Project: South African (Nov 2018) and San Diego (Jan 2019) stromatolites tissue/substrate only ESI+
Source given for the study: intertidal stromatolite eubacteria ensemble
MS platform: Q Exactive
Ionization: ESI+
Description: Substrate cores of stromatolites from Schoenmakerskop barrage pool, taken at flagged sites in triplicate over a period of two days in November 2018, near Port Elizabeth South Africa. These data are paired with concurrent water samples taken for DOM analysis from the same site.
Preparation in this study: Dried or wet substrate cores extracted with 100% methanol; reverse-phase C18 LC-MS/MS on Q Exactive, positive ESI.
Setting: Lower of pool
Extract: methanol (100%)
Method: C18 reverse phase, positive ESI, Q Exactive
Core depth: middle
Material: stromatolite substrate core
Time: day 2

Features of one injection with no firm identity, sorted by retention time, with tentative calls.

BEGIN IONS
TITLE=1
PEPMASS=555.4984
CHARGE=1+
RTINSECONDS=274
81.0700 100 C6H9+
95.0855 89 C7H11+
483.4545 71 C34H59O+ loss of H8O4
135.1168 63 C10H15+
121.1011 58 C9H13+
109.1011 54 C8H13+
501.4653 34 C34H61O2+ loss of 3 H2O
149.1324 33 C11H17+
93.0700 31 C7H9+
107.0854 31 C8H11+
79.0545 25 C6H7+
123.1168 23 C9H15+
83.0856 23 C6H11+
147.1168 20 C11H15+
97.1011 19 C7H13+
85.0648 17 C5H9O+
119.0855 16 C9H11+
99.0806 16 C6H11O+
END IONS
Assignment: Likely formula C34H66O5 ([M+H]+, ion C34H67O5+).

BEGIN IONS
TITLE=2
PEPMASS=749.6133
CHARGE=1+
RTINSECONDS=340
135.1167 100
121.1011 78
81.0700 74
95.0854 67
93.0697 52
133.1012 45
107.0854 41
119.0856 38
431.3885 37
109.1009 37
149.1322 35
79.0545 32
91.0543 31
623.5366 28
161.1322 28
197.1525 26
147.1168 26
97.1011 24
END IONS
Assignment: Low-mass fragments fit 161.1322 C12H17+, 149.1322 C11H17+, 147.1168 C11H15+, 135.1167 C10H15+, 133.1012 C10H13+, 121.1011 C9H13+, 119.0856 C9H11+, 109.1009 C8H13+, 107.0854 C8H11+, 97.1011 C7H13+, 95.0854 C7H11+, 93.0697 C7H9+, 91.0543 C7H7+, 81.0700 C6H9+, 79.0545 C6H7+. Formula candidates: C41H86N2O7P+ (score 0.08, explains 100%).

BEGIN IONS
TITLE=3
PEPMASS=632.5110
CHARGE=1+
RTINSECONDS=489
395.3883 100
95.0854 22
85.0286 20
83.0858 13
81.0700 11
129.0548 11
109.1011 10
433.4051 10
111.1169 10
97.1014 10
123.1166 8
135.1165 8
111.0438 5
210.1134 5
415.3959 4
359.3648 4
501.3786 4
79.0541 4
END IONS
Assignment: Low-mass fragments fit 135.1165 C10H15+, 123.1166 C9H15+, 111.1169 C8H15+, 109.1011 C8H13+, 97.1014 C7H13+, 95.0854 C7H11+, 85.0286 C4H5O2+, 83.0858 C6H11+, 81.0700 C6H9+.

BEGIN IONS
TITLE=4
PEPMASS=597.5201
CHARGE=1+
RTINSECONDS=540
115.0865 100 C5H11N2O+
337.2846 32 C20H37N2O2+
597.5193 24 C35H69N2O5+ (precursor)
355.2940 14 C20H39N2O3+
319.2740 11 C20H35N2O+
116.0705 10 C5H10NO2+
338.2693 7 C20H36NO3+
END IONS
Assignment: Likely formula C35H68N2O5 ([M+H]+, ion C35H69N2O5+). Class: Carboxylic acids and derivatives.
Structure candidates for C35H68N2O5 [M+H]+, most likely first: CCCCCCCCCCCCC(CC(=O)NC(CCCN)C(=O)O)OC(=O)CCCCCCCCCCCC(C)C (in silico) 0.07; CC(C)CCCCCCCCCCCC(=O)OC(CCCCCCCCCC(C)C)CC(=O)NC(CCCN)C(=O)O (in silico) 0.05; other 0.88

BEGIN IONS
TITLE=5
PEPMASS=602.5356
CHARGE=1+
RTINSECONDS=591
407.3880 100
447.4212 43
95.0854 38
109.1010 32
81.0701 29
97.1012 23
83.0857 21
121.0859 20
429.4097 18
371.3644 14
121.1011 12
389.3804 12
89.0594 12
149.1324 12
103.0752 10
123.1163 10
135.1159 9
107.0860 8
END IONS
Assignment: Low-mass fragments fit 149.1324 C11H17+, 123.1163 C9H15+, 121.1011 C9H13+, 121.0859 C5H13O3+, 109.1010 C8H13+, 107.0860 C8H11+, 97.1012 C7H13+, 95.0854 C7H11+, 89.0594 C4H9O2+, 83.0857 C6H11+, 81.0701 C6H9+.

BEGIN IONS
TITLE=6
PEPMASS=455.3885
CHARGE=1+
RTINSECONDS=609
423.3613 100 C30H47O+ loss of CH4O
455.3872 34 C31H51O2+ (precursor)
109.1011 30 C8H13+
95.0854 14 C7H11+
405.3522 11 C30H45+ loss of CH6O2
123.1171 11 C9H15+
137.1325 10 C10H17+
111.0801 7 C7H11O+
253.1955 7 C19H25+
151.1478 6 C11H19+
121.1015 6 C9H13+
81.0698 6 C6H9+
273.2232 6
185.1323 6 C14H17+
199.1483 5 C15H19+
119.0854 4 C9H11+
END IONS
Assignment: Likely formula C31H50O2 ([M+H]+, ion C31H51O2+).
Structure candidates for C31H50O2 [M+H]+, most likely first: COC1CCC2(C)C3=CC(=O)C4(C)C5CCC(C(C)C)C5(C)CCC4(C)C3CCC2C1(C)C 0.10; COC1CCC2(C)C3CCC4C(=CCC5C(C)(C)C(=O)CCC45C)CC3(C)CCC2C1(C)C 0.10; other 0.80

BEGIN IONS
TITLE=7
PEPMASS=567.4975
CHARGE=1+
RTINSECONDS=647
95.0854 100 C7H11+
447.4196 71 C30H55O2+
81.0699 66 C6H9+
109.1012 62 C8H13+
429.4093 38
83.0856 34 C6H11+
121.1012 32 C9H13+
123.1170 28 C9H15+
135.1169 27 C10H15+
97.1012 26 C7H13+
411.3967 26
107.0855 24 C8H11+
93.0700 21 C7H9+
79.0544 16 C6H7+
149.1324 15 C11H17+
111.1167 12 C8H15+
121.0857 12 C5H13O3+
83.0492 10 C5H7O+
END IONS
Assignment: Likely formula C35H66O5 ([M+H]+, ion C35H67O5+). Class: Glycerolipids.

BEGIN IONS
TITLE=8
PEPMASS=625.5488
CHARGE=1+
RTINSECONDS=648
115.0865 100 C5H11N2O+
625.5479 35 C37H73N2O5+ (precursor)
365.3159 35 C22H41N2O2+
383.3264 19 C22H43N2O3+
116.0708 10 C5H10NO2+
539.5489 7 C34H71N2O2+ loss of C3H2O3
324.1350 7
87.9967 6
END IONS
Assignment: Likely formula C37H72N2O5 ([M+H]+, ion C37H73N2O5+). Class: Carboxylic acids and derivatives.
Structure candidates for C37H72N2O5 [M+H]+, most likely first: Ornithine-containing lipid, CC(C)CCCCCCCCCCCC(=O)OC(CCCCCCCCCCCC(C)C)CC(=O)NC(CCCN)C(=O)O 0.19; CCCCCCCCCCCCCCC(CC(=O)NC(CCCN)C(=O)O)OC(=O)CCCCCCCCCCCC(C)C (in silico) 0.05; other 0.76

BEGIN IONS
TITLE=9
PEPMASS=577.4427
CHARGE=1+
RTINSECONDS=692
577.4419 100 C33H62NaO6+ (precursor)
433.3277 14 C25H46NaO4+
365.2652 11 C20H38NaO4+
185.2156 2
171.1965 2
END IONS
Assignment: Tentative composition C33H62NaO6+.
